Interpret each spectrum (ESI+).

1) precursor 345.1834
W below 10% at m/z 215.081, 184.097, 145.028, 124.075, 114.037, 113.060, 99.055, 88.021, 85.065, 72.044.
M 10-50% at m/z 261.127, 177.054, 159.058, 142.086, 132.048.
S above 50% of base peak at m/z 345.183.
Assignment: Best ion formula, uncertain: C16H29N2O4S+. RT 6.5 min.
Annotated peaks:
- m/z 345.183 C16H29N2O4S+ precursor
- m/z 261.127 C11H21N2O3S+ (loss of C5H8O)
- m/z 184.097 C9H14NO3+ (loss of C7H15NOS)
- m/z 177.054 C10H9O3+ (loss of C6H20N2OS)
- m/z 159.058 C6H11N2OS+ (loss of C10H18O3)
- m/z 145.028 C9H5O2+
- m/z 142.086 C7H12NO2+
- m/z 132.048 C5H10NOS+
- m/z 124.075 C7H10NO+
- m/z 114.037 C5H8NS+
- m/z 113.060 C6H9O2+
- m/z 99.055 C4H7N2O+
- m/z 88.021 C3H6NS+
- m/z 85.065 C5H9O+
- m/z 72.044 C3H6NO+
Candidates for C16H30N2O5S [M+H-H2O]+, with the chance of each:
- CC(C)(C)C(=O)OCC(C)(C)C(O)C(=O)NCCC(=O)NCCS 9%
- CCC(C)C(=O)SCCNC(=O)CCNC(=O)C(O)C(C)(C)CO 3%
- none of these 88%

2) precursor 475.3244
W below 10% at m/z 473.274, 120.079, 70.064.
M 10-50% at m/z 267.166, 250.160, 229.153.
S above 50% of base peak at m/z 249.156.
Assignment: Best ion formula, uncertain: C24H44N4NaO4+. Another ion of the same compound would help confirm this. RT 5.8 min.
Annotated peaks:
- m/z 267.166 C12H24N2NaO3+
- m/z 70.064 C4H8N+

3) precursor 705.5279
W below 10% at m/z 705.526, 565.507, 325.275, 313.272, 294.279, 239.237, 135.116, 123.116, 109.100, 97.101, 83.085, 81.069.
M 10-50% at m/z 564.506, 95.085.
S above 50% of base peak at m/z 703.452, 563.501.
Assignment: Small ions: 109.100 C8H13+, 81.069 C6H9+. No confident formula. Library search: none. RT 20.1 min.

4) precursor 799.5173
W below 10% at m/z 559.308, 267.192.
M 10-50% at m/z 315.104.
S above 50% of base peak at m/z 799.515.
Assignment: Best ion formula, uncertain: C41H76NaO13+. RT 18.0 min.
Annotated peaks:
- m/z 799.515 C41H76NaO13+ precursor
- m/z 315.104 C12H20NaO8+
- m/z 267.192 C14H28NaO3+

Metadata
Organism: Burkholderia
Acquired on: impact
Sample metadata: extract: ethyl acetate; time: 24 h; strain: Burkholderia cenocepacia K56-2; medium: LB
Study: Burkholderia trimethoprim LB
Keywords: Burkholderia, Trimethoprim
